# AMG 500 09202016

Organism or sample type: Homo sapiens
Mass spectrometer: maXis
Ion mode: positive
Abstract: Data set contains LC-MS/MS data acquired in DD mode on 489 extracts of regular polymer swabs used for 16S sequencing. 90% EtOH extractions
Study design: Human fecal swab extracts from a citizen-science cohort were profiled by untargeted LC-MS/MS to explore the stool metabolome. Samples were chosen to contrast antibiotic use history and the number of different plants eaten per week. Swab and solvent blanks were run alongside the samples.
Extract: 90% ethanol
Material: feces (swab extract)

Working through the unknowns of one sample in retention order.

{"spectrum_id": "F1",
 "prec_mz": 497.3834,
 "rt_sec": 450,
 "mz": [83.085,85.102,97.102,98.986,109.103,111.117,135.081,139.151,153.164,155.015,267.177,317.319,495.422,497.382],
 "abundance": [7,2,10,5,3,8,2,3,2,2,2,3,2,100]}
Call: Ion formula probably C29H53O6+.

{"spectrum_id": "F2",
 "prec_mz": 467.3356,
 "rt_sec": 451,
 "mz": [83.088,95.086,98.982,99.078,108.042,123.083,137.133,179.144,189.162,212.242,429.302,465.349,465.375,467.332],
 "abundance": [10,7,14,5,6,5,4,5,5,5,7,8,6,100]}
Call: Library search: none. No formula scored well. Fragments with one fitting formula: 137.133 C10H17+, 95.086 C7H11+.

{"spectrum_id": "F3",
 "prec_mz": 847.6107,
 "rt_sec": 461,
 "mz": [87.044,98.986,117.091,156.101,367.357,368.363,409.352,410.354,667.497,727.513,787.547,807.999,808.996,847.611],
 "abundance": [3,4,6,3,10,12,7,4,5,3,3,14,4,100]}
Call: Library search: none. No formula scored well. Fragments with one fitting formula: 117.091 C6H13O2+, 87.044 C4H7O2+.

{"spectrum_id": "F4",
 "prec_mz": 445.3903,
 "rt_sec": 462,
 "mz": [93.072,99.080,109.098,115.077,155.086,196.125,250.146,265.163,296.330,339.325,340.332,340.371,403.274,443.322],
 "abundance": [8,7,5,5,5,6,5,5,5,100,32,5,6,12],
 "annotation": ["","C6H11O+","","","","","","","","C22H43O2+","","","",""]}
Call: Ion formula probably C26H53O5+. This scan alone may not settle the call.
Structure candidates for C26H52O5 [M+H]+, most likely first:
- 0.22 2-[2-(2-hydroxyethoxy)ethoxy]ethyl icosanoate, CCCCCCCCCCCCCCCCCCCC(=O)OCCOCCOCCO
- 0.05 2-[2-(2-hydroxyethoxy)ethoxy]ethyl 2,2-dihexyloctanoate, CCCCCCC(CCCCCC)(CCCCCC)C(=O)OCCOCCOCCO
- 0.73 something else

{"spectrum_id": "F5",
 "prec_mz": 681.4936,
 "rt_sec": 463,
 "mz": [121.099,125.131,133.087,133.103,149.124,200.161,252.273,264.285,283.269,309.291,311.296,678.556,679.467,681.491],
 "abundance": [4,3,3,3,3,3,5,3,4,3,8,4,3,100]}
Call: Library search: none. No formula scored well. Fragments with one fitting formula: 133.087 C6H13O3+, 125.131 C9H17+. Possible markers: 133.087 (polyethylene glycol unit).

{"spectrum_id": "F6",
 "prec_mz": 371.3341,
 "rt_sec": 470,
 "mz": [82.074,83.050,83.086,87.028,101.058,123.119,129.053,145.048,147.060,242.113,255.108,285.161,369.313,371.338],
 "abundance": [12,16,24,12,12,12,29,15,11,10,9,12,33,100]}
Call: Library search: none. No formula scored well. Fragments with one fitting formula: 83.086 C6H11+, 83.050 C5H7O+.

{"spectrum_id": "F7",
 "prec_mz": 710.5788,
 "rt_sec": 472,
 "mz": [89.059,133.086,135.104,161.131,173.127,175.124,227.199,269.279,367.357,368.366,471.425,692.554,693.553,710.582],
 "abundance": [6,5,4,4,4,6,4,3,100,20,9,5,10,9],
 "annotation": ["","","","","","","C14H27O2+","","C24H47O2+","","","","C38H77O10+ (loss of NH3)","precursor"]}
Call: Tentatively CCCCCCCCCCCCCCCCCCCCCC(=O)OCCOCCOCCOCCOCCOCCOCCOCCO or a related isomer (C38H76O10, [M+NH4]+).
Structure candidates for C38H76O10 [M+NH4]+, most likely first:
- 0.43 CCCCCCCCCCCCCCCCCCCCCC(=O)OCCOCCOCCOCCOCCOCCOCCOCCO
- 0.57 something else

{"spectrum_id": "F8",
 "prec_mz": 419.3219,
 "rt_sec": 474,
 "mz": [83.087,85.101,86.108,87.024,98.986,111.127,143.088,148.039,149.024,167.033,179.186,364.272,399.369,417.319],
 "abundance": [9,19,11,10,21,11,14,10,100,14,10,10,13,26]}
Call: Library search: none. No formula scored well. Fragments with one fitting formula: 85.101 C6H13+.

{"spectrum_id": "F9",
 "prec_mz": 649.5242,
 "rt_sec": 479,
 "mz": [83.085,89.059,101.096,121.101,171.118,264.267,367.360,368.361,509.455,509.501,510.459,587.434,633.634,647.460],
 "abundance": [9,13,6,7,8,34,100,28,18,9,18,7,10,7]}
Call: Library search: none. No formula scored well. Fragments with one fitting formula: 121.101 C9H13+, 89.059 C4H9O2+, 83.085 C6H11+.

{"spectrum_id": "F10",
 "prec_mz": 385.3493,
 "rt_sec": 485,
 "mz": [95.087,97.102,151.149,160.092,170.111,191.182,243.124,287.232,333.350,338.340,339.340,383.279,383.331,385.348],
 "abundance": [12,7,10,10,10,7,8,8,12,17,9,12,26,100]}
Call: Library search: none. No formula scored well. Fragments with one fitting formula: 97.102 C7H13+.

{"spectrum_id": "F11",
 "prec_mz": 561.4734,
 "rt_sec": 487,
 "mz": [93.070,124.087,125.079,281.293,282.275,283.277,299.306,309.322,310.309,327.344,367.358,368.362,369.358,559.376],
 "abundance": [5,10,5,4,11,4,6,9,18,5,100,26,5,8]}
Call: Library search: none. Candidate ion formulas, none certain: C33H61N4O3+ 0.12. Fragments with one fitting formula: 93.070 C7H9+.

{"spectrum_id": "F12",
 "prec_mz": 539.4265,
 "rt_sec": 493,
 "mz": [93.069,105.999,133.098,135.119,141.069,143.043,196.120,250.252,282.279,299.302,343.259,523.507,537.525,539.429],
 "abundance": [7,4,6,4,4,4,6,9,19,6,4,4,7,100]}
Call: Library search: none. No formula scored well. Fragments with one fitting formula: 141.069 C11H9+, 93.069 C7H9+.

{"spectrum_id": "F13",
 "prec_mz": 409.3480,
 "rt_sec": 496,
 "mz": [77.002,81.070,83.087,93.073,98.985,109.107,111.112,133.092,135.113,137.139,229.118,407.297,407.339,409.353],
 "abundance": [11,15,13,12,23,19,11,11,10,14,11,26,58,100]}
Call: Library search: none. No formula scored well. Fragments with one fitting formula: 81.070 C6H9+.

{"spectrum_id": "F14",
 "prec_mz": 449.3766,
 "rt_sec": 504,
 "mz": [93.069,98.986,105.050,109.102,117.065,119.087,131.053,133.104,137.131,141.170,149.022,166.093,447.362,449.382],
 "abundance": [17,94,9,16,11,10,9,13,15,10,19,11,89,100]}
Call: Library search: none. No formula scored well. Fragments with one fitting formula: 117.065 C4H9N2O2+.

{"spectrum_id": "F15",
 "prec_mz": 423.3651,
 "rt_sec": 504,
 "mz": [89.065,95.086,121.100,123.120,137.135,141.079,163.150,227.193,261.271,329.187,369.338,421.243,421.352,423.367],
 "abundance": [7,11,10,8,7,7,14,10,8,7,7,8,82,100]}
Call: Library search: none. No formula scored well. Fragments with one fitting formula: 121.100 C9H13+, 95.086 C7H11+.
